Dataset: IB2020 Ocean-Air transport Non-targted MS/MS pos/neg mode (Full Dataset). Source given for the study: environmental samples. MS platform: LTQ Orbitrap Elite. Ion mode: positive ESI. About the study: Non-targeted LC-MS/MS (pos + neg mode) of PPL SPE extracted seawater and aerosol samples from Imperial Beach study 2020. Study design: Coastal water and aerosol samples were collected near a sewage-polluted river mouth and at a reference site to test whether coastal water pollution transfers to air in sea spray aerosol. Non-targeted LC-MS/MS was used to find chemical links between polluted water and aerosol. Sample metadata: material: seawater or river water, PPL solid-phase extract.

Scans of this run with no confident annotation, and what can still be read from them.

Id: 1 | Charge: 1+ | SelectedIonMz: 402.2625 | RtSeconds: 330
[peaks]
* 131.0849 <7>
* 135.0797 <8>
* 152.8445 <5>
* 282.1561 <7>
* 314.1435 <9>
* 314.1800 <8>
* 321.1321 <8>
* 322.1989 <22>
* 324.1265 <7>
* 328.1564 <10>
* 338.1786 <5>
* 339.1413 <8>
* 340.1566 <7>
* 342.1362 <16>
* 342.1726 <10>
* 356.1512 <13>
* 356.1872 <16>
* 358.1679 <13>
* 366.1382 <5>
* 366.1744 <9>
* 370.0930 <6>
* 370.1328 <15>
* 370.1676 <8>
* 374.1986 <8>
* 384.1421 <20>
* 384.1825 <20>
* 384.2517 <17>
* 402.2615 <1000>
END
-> C24H36NO4+; most likely C24H35NO4 as [M+H]+. No structure assigned.

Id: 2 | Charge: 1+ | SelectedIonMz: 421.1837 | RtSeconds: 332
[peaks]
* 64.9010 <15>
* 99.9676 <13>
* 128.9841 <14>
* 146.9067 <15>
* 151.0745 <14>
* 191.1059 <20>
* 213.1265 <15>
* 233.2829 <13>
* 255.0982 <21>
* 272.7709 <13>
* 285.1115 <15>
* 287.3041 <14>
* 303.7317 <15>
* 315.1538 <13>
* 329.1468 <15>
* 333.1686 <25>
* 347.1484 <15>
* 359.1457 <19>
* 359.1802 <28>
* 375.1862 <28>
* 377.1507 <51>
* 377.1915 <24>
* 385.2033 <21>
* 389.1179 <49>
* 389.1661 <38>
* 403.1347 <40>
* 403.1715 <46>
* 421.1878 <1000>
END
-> Losses from the precursor: H2O to 403.1715, CO2 to 377.1915. Small ions: 151.0745 C9H11O2+.

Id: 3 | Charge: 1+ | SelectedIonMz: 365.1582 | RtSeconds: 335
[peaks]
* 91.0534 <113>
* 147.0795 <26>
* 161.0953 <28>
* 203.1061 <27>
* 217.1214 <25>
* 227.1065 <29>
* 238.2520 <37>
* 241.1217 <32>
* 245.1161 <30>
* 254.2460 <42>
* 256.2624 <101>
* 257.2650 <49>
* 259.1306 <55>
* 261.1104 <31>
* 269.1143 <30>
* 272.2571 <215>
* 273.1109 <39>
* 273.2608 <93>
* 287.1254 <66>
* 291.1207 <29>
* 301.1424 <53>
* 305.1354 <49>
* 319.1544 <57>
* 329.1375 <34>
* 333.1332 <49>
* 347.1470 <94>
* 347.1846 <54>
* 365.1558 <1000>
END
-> Composition C19H25O7+; not identified further.

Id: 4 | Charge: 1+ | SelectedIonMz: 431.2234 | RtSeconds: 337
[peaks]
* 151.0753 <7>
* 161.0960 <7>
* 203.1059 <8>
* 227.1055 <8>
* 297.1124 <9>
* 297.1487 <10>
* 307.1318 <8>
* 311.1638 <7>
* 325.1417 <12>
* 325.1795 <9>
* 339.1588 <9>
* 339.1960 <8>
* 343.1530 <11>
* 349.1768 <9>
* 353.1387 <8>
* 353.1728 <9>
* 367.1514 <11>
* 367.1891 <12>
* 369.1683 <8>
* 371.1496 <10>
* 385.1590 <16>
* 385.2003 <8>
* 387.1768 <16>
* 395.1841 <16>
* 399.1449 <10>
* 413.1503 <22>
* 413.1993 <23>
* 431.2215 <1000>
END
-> Tentative composition C19H36NaO9+. Another ion of the same compound would help confirm this.

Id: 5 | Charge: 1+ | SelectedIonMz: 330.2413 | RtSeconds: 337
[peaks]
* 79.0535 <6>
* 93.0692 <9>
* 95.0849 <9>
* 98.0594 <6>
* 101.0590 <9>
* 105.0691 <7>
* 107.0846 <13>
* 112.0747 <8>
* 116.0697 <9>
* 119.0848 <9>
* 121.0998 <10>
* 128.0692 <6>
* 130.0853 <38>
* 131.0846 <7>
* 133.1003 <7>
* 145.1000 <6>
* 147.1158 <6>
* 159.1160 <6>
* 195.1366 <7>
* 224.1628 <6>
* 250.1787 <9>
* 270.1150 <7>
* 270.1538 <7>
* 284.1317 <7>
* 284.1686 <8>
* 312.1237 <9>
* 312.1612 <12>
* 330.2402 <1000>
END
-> Tentative composition C21H32NO2+.
Fragment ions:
330.2402 = precursor
250.1787 = C15H24NO2+ loss of C6H8
224.1628 = C13H22NO2+
195.1366 = C12H19O2+
159.1160 = C12H15+
147.1158 = C11H15+
145.1000 = C11H13+
133.1003 = C10H13+
131.0846 = C10H11+
130.0853 = C6H12NO2+
128.0692 = C6H10NO2+
121.0998 = C9H13+
119.0848 = C9H11+
116.0697 = C5H10NO2+
112.0747 = C6H10NO+
107.0846 = C8H11+
105.0691 = C8H9+
101.0590 = C5H9O2+
98.0594 = C5H8NO+
95.0849 = C7H11+
93.0692 = C7H9+
79.0535 = C6H7+

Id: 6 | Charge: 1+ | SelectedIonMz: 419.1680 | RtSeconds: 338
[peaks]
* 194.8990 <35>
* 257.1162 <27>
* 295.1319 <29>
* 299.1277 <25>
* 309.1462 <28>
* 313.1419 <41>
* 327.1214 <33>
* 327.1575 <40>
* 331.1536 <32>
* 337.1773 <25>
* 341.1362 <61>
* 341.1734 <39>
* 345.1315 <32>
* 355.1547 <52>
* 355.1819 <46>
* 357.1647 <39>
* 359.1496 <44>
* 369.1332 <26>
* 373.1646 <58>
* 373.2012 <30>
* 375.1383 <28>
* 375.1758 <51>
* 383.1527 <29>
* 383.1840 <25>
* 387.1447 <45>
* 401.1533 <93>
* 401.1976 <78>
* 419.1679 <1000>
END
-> Composition C22H27O8+; not identified further. A better scan would help confirm this.

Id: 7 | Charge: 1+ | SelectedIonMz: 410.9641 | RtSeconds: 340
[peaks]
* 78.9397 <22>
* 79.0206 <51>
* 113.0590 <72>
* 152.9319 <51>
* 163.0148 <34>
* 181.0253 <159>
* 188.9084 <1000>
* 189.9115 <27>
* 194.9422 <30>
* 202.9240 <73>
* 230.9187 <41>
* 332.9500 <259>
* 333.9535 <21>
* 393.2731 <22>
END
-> Reads as inorganic or metal-containing ion.

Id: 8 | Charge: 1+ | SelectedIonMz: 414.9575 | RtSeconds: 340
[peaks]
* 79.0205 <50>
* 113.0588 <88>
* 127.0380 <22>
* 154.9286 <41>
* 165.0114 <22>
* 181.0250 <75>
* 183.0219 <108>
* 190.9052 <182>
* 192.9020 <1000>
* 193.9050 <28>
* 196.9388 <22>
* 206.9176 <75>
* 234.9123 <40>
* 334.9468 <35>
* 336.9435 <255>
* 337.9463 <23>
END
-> Reads as inorganic or metal-containing ion.

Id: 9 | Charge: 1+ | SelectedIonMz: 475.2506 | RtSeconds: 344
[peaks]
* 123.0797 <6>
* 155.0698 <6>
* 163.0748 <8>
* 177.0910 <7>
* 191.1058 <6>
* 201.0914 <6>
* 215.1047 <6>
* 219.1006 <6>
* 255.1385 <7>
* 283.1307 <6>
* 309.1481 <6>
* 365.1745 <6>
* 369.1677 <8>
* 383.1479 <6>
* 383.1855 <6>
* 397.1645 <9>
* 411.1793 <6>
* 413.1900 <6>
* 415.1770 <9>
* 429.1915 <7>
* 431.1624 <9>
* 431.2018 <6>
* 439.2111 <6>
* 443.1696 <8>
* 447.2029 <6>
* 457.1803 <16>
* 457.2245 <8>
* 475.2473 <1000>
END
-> Tentative composition C21H40NaO10+. Another ion of the same compound would help confirm this.

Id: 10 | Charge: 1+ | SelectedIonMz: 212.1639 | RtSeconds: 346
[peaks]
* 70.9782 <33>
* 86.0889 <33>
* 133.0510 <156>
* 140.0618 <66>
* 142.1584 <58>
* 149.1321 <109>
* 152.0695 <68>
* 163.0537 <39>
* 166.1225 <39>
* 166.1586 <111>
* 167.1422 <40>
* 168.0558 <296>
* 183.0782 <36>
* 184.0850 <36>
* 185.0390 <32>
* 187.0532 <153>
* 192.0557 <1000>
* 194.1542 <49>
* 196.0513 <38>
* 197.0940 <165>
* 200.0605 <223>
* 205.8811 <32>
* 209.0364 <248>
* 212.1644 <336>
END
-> Tentative composition C12H22NO2+.

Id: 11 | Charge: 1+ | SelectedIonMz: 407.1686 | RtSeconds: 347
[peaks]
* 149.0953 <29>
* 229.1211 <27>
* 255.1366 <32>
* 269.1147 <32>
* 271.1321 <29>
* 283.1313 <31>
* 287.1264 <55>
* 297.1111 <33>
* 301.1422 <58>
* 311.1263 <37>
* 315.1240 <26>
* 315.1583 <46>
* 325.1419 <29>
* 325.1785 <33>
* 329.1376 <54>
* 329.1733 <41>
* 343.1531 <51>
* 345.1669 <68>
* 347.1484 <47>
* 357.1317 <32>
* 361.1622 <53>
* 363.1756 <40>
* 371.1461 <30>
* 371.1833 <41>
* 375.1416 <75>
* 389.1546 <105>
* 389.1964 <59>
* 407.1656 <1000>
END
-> C21H27O8+; most likely C21H26O8 as [M+H]+. No structure assigned.
Fragment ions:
407.1656 = precursor
375.1416 = C20H23O7+ loss of CH4O
371.1461 = C21H23O6+ loss of 2 H2O
361.1622 = C20H25O6+ loss of CH2O2
357.1317 = C20H21O6+ loss of CH6O2
345.1669 = C20H25O5+ loss of CH2O3
329.1733 = C20H25O4+ loss of CH2O4
325.1419 = C20H21O4+ loss of CH6O4
311.1263 = C19H19O4+ loss of C2H8O4
301.1422 = C18H21O4+
287.1264 = C17H19O4+
283.1313 = C18H19O3+
269.1147 = C17H17O3+
255.1366 = C17H19O2+
229.1211 = C15H17O2+
149.0953 = C10H13O+

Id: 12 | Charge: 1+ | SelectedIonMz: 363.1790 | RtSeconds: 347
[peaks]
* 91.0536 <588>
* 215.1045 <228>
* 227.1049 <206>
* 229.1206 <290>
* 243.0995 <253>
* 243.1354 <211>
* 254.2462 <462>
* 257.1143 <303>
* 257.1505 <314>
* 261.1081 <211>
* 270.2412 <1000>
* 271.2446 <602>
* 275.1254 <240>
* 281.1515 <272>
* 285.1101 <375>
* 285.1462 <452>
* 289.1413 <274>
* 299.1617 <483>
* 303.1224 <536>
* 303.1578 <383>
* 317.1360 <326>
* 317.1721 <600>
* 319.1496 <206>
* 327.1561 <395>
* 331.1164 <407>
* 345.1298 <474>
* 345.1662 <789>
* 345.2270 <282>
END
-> Losses from the precursor: H2O to 345.1662, 2 H2O to 327.1561, CH2O2 to 317.1721, CH2O2 + H2O to 299.1617. Small ions: 91.0536 C7H7+. Commonly read as 91.0536 (benzyl or tropylium), though other structures fit.

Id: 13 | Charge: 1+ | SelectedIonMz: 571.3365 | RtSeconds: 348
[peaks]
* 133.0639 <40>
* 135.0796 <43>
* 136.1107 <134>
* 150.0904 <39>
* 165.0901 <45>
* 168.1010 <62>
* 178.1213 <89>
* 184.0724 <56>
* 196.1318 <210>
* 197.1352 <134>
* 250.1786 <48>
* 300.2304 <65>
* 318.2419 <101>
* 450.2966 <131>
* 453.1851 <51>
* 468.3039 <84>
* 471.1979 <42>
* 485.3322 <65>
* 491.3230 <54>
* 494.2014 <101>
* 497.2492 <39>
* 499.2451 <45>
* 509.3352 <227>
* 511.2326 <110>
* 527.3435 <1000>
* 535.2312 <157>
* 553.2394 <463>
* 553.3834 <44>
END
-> Small ions: 168.1010 C9H14NO2+, 136.1107 C9H14N+.

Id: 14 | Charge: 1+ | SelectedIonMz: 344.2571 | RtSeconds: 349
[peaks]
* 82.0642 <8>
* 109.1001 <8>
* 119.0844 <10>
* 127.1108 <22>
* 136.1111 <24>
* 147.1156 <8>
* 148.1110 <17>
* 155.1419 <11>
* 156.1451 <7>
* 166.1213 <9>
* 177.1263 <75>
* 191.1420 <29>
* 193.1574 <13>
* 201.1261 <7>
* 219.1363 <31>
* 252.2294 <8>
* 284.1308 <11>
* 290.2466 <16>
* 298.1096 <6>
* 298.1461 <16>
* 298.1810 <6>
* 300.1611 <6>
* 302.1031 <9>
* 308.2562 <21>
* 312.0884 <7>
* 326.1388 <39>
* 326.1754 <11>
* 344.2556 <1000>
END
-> C22H34NO2+; most likely C22H33NO2 as [M+H]+. No structure assigned.
Fragment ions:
344.2556 = precursor
290.2466 = C19H32NO+ loss of C3H2O
252.2294 = C16H30NO+ loss of C6H4O
219.1363 = C14H19O2+
201.1261 = C14H17O+
193.1574 = C13H21O+
191.1420 = C13H19O+
177.1263 = C12H17O+
166.1213 = C10H16NO+
155.1419 = C10H19O+
148.1110 = C10H14N+
147.1156 = C11H15+
136.1111 = C9H14N+
127.1108 = C8H15O+
119.0844 = C9H11+
109.1001 = C8H13+
82.0642 = C5H8N+

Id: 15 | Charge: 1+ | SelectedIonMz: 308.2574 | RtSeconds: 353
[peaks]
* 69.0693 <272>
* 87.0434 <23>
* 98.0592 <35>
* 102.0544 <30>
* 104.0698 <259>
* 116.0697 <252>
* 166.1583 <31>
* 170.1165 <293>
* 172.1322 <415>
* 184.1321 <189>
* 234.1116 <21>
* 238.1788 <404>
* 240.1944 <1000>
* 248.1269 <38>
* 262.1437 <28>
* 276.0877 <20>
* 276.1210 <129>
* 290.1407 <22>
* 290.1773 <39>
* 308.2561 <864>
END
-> Tentative composition C19H34NO2+.
Fragment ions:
308.2561 = precursor
240.1944 = C14H26NO2+ loss of C5H8
238.1788 = C14H24NO2+ loss of C5H10
184.1321 = C10H18NO2+
172.1322 = C9H18NO2+
170.1165 = C9H16NO2+
116.0697 = C5H10NO2+
104.0698 = C4H10NO2+
69.0693 = C5H9+

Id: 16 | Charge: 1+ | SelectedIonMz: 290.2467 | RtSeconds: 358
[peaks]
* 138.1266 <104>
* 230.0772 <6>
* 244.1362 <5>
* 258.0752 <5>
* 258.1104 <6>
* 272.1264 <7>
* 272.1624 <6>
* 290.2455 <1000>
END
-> Composition C19H32NO+; not identified further. A better scan would help confirm this.
Fragment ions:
290.2455 = precursor
138.1266 = C9H16N+

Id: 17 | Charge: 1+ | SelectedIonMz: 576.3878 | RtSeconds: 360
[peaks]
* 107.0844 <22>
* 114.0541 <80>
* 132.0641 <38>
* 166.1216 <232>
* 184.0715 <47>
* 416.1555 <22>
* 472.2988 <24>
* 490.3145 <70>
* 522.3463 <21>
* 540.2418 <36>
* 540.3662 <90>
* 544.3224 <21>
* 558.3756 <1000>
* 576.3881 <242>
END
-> Tentative composition C33H54NO7+.
Fragment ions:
576.3881 = precursor
558.3756 = C33H52NO6+ loss of H2O
166.1216 = C10H16NO+
114.0541 = C5H8NO2+

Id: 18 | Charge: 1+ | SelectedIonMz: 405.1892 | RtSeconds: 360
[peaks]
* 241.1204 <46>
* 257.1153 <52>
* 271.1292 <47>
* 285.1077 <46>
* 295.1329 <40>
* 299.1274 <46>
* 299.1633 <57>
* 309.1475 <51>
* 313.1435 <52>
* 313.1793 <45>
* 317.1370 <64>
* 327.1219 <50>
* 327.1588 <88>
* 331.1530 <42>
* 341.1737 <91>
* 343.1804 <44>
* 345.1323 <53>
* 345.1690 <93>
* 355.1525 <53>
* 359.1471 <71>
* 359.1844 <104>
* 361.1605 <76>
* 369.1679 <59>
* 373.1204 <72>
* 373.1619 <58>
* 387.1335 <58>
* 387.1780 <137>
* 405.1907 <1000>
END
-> Losses from the precursor: H2O to 387.1780, CH4O to 373.1619, 2 H2O to 369.1679, C2H6O to 359.1471.

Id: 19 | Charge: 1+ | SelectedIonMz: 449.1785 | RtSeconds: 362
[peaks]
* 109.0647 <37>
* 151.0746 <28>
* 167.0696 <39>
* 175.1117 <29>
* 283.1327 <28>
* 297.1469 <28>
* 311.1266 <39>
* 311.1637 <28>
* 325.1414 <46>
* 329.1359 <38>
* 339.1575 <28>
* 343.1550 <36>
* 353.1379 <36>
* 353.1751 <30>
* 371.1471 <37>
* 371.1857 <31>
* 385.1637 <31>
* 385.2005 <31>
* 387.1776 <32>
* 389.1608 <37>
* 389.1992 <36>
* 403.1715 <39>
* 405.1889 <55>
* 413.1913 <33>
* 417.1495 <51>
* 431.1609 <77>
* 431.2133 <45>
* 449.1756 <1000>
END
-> Tentative composition C23H29O9+.
